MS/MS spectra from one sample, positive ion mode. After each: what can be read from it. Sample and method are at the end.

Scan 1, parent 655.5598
301.2108, 999 [C15H29N2O4+]
375.1818, 205
104.9918, 118
377.1965, 99
573.4156, 90
184.0724, 75
Tentative composition C38H75N2O6+. A better scan would help confirm this. RT = 8.7 min

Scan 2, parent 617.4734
617.4739, 999 [C36H66NaO6+ (precursor)]
339.2504, 285
337.2346, 165
335.2188, 12 [C18H32NaO4+]
Tentative composition C36H66NaO6+. RT = 8.5 min

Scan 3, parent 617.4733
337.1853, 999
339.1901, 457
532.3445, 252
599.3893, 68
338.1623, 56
Tentative composition C36H66NaO6+. A better scan would help confirm this. RT = 8.2 min

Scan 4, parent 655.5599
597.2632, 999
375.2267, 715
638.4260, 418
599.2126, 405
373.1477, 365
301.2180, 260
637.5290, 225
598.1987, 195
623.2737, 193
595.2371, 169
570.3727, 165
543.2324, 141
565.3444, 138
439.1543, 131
Tentative composition C38H75N2O6+. A better scan would help confirm this. RT = 8.8 min

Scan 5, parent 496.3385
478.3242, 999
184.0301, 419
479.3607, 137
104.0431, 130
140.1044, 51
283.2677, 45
The ion is C24H51NO7P+. May be an in-source fragment. RT = 8.6 min

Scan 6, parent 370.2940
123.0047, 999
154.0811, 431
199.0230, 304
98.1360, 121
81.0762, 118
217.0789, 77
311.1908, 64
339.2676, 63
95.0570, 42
Tentative composition C21H40NO4+. A better scan would help confirm this. Much of the strong signal is not assigned to this ion. RT = 8.2 min

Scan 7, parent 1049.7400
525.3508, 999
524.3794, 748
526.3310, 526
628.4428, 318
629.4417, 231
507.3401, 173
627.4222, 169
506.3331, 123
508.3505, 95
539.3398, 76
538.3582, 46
Tentative composition C52H109N2O14P2+. What was isolated is the M+2 isotope of that ion. RT = 9.0 min

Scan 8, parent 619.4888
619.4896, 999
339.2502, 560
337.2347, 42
Tentative composition C36H68NaO6+. A better scan would help confirm this. RT = 8.9 min

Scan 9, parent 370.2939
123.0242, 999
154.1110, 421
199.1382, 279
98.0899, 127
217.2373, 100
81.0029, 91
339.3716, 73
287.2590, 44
Tentative composition C21H40NO4+. A better scan would help confirm this. RT = 8.4 min

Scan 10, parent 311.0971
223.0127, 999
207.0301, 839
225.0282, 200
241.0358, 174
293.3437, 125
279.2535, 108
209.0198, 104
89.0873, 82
Likely siloxane background ion. A better scan would help confirm this. RT = 8.2 min

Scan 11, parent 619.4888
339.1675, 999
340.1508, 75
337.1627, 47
Tentative composition C36H68NaO6+. A better scan would help confirm this. Much of the strong signal is not assigned to this ion. RT = 8.9 min

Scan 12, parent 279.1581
149.0231, 999 [C8H5O3+ (C8H18O lost)]
95.0851, 321 [C7H11+ (C9H12O4 lost)]
109.1008, 221 [C8H13+ (C8H10O4 lost)]
123.1165, 204 [C9H15+ (C7H8O4 lost)]
137.1322, 166 [C10H17+ (C6H6O4 lost)]
261.2208, 161
209.1530, 81 [C13H21O2+ (C3H2O2 lost)]
173.1325, 73 [C13H17+ (C3H6O4 lost)]
151.1478, 72 [C11H19+ (C5H4O4 lost)]
121.1008, 65 [C9H13+ (C7H10O4 lost)]
135.1166, 62 [C10H15+ (C6H8O4 lost)]
223.1693, 62 [C14H23O2+ (C2O2 lost)]
149.1326, 59 [C11H17+ (C5H6O4 lost)]
107.0852, 52 [C8H11+ (C8H12O4 lost)]
Ion C16H23O4+, likely [M+H]+ of C16H22O4; structure open. Likely class: Benzene and substituted derivatives. RT = 8.7 min.
Ranked candidates for C16H22O4 [M+H]+: Dibutyl phthalate, CCCCOC(=O)c1ccccc1C(=O)OCCCC: 30%; Diisobutyl phthalate, CC(C)COC(=O)c1ccccc1C(=O)OCC(C)C: 10%; MEHP, CCCCC(CC)COC(=O)c1ccccc1C(=O)O: 4%; other: 56%

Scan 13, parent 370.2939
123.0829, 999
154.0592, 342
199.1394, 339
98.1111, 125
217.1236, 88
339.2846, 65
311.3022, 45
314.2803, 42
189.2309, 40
Tentative composition C21H40NO4+. Much of the strong signal is not assigned to this ion. RT = 8.8 min

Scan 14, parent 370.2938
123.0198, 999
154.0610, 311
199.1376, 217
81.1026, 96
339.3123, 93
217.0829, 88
Tentative composition C21H40NO4+. A better scan would help confirm this. Much of the strong signal is not assigned to this ion. RT = 8.3 min

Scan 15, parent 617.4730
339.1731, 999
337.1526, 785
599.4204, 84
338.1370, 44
Tentative composition C36H66NaO6+. A better scan would help confirm this. RT = 8.4 min

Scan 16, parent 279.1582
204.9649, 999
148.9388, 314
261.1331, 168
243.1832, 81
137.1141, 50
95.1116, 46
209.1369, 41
The ion is C16H23O4+. A better scan would help confirm this. Much of the strong signal is not assigned to this ion. RT = 8.9 min

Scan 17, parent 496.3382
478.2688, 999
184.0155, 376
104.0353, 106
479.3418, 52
Tentative composition C24H51NO7P+. May be an in-source fragment. Much of the strong signal is not assigned to this ion. RT = 8.0 min

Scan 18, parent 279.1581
149.0231, 999 [C8H5O3+ (C8H18O lost)]
95.0851, 448 [C7H11+ (C9H12O4 lost)]
123.1166, 278 [C9H15+ (C7H8O4 lost)]
109.1009, 277 [C8H13+ (C8H10O4 lost)]
137.1324, 276 [C10H17+ (C6H6O4 lost)]
261.2208, 223
173.1323, 131 [C13H17+ (C3H6O4 lost)]
209.1534, 129 [C13H21O2+ (C3H2O2 lost)]
135.1165, 125 [C10H15+ (C6H8O4 lost)]
151.1477, 109 [C11H19+ (C5H4O4 lost)]
195.1371, 107 [C12H19O2+ (C4H4O2 lost)]
181.1224, 90 [C11H17O2+ (C5H6O2 lost)]
121.1010, 77 [C9H13+ (C7H10O4 lost)]
149.1321, 74 [C11H17+ (C5H6O4 lost)]
Ion C16H23O4+, likely [M+H]+ of C16H22O4; structure open. Likely class: Benzene and substituted derivatives. RT = 8.3 min.
Ranked candidates for C16H22O4 [M+H]+: Dibutyl phthalate, CCCCOC(=O)c1ccccc1C(=O)OCCCC: 30%; Diisobutyl phthalate, CC(C)COC(=O)c1ccccc1C(=O)OCC(C)C: 10%; MEHP, CCCCC(CC)COC(=O)c1ccccc1C(=O)O: 4%; other: 56%

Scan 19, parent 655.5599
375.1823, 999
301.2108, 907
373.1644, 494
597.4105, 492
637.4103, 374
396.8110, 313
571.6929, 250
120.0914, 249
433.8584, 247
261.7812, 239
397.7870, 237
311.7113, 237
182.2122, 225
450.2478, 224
Tentative composition C38H75N2O6+. A better scan would help confirm this. RT = 8.8 min

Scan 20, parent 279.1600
149.0231, 999 [C8H5O3+ (C8H18O lost)]
95.0851, 326 [C7H11+ (C9H12O4 lost)]
109.1009, 226 [C8H13+ (C8H10O4 lost)]
137.1321, 219 [C10H17+ (C6H6O4 lost)]
123.1166, 214 [C9H15+ (C7H8O4 lost)]
261.2207, 165
209.1532, 123 [C13H21O2+ (C3H2O2 lost)]
223.1692, 102 [C14H23O2+ (C2O2 lost)]
173.1324, 90 [C13H17+ (C3H6O4 lost)]
151.1483, 81 [C11H19+ (C5H4O4 lost)]
181.1219, 78 [C11H17O2+ (C5H6O2 lost)]
195.1379, 74 [C12H19O2+ (C4H4O2 lost)]
243.2099, 66
177.1265, 64 [C12H17O+ (C4H6O3 lost)]
Ion C16H23O4+, likely [M+H]+ of C16H22O4; structure open. Likely class: Benzene and substituted derivatives. RT = 8.5 min.
Ranked candidates for C16H22O4 [M+H]+: Dibutyl phthalate, CCCCOC(=O)c1ccccc1C(=O)OCCCC: 30%; Diisobutyl phthalate, CC(C)COC(=O)c1ccccc1C(=O)OCC(C)C: 10%; MEHP, CCCCC(CC)COC(=O)c1ccccc1C(=O)O: 4%; other: 56%

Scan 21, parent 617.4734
339.2536, 999 [C20H35O4+]
337.2366, 550 [C20H33O4+]
599.4540, 66
338.2189, 49
Tentative composition C36H66NaO6+. A better scan would help confirm this. RT = 8.6 min

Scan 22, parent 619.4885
619.4895, 999 [C36H68NaO6+ (precursor)]
339.2501, 667 [C18H36NaO4+]
337.2346, 58
Tentative composition C36H68NaO6+. A better scan would help confirm this. RT = 8.7 min

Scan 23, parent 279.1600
149.0232, 999 [C8H5O3+ (C8H18O lost)]
95.0852, 400 [C7H11+ (C9H12O4 lost)]
137.1324, 317 [C10H17+ (C6H6O4 lost)]
261.2205, 317
109.1010, 267 [C8H13+ (C8H10O4 lost)]
123.1167, 238 [C9H15+ (C7H8O4 lost)]
209.1532, 161 [C13H21O2+ (C3H2O2 lost)]
135.1168, 126 [C10H15+ (C6H8O4 lost)]
195.1378, 124 [C12H19O2+ (C4H4O2 lost)]
151.1480, 115 [C11H19+ (C5H4O4 lost)]
223.1692, 97 [C14H23O2+ (C2O2 lost)]
243.2106, 96
173.1323, 95 [C13H17+ (C3H6O4 lost)]
191.1428, 73 [C13H19O+ (C3H4O3 lost)]
Ion C16H23O4+, likely [M+H]+ of C16H22O4; structure open. Likely class: Benzene and substituted derivatives. RT = 8.2 min.
Ranked candidates for C16H22O4 [M+H]+: Dibutyl phthalate, CCCCOC(=O)c1ccccc1C(=O)OCCCC: 30%; Diisobutyl phthalate, CC(C)COC(=O)c1ccccc1C(=O)OCC(C)C: 10%; MEHP, CCCCC(CC)COC(=O)c1ccccc1C(=O)O: 4%; other: 56%

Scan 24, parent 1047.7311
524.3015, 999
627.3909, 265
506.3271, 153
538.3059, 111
Tentative composition C52H109N2O14P2+. A better scan would help confirm this. Much of the strong signal is not assigned to this ion. RT = 9.1 min

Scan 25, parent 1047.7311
524.3699, 999
184.0729, 933 [C5H15NO4P+]
104.1066, 579 [C5H14NO+]
506.3593, 181
The ion is C52H109N2O14P2+. Likely class: Glycerophospholipids. RT = 9.1 min

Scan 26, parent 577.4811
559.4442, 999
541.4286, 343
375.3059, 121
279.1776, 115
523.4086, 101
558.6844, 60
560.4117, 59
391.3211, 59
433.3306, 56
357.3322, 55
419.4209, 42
The ion is C36H65O5+. A better scan would help confirm this. Much of the strong signal is not assigned to this ion. RT = 8.3 min

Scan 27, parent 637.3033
581.2418, 999 [C29H43O8P2+ (C4H8 lost)]
525.1791, 374 [C25H35O8P2+ (C8H16 lost)]
393.0857, 149 [C15H23O8P2+]
637.3044, 133 [C33H51O8P2+ (precursor)]
337.0232, 60 [C11H15O8P2+]
469.1173, 41 [C21H27O8P2+ (C12H24 lost)]
Tentative composition C33H51O8P2+. This ion alone may not settle the call. RT = 8.0 min

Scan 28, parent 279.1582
149.0231, 999 [C8H5O3+ (C8H18O lost)]
95.0851, 234 [C7H11+ (C9H12O4 lost)]
109.1009, 166 [C8H13+ (C8H10O4 lost)]
123.1165, 154 [C9H15+ (C7H8O4 lost)]
137.1323, 131 [C10H17+ (C6H6O4 lost)]
261.2209, 127
209.1530, 70 [C13H21O2+ (C3H2O2 lost)]
173.1327, 58 [C13H17+ (C3H6O4 lost)]
135.1168, 58 [C10H15+ (C6H8O4 lost)]
195.1378, 52 [C12H19O2+ (C4H4O2 lost)]
149.1324, 48 [C11H17+ (C5H6O4 lost)]
151.1479, 48 [C11H19+ (C5H4O4 lost)]
223.1697, 41 [C14H23O2+ (C2O2 lost)]
Ion C16H23O4+, likely [M+H]+ of C16H22O4; structure open. Likely class: Benzene and substituted derivatives. RT = 8.9 min.
Ranked candidates for C16H22O4 [M+H]+: Dibutyl phthalate, CCCCOC(=O)c1ccccc1C(=O)OCCCC: 30%; Diisobutyl phthalate, CC(C)COC(=O)c1ccccc1C(=O)OCC(C)C: 7%; MEHP, CCCCC(CC)COC(=O)c1ccccc1C(=O)O: 5%; other: 58%

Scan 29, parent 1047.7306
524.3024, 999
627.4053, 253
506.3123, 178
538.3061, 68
Tentative composition C52H109N2O14P2+. A better scan would help confirm this. Much of the strong signal is not assigned to this ion. RT = 9.0 min

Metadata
Source: Homo sapiens
Acquired on: LTQ Velos ETD
Study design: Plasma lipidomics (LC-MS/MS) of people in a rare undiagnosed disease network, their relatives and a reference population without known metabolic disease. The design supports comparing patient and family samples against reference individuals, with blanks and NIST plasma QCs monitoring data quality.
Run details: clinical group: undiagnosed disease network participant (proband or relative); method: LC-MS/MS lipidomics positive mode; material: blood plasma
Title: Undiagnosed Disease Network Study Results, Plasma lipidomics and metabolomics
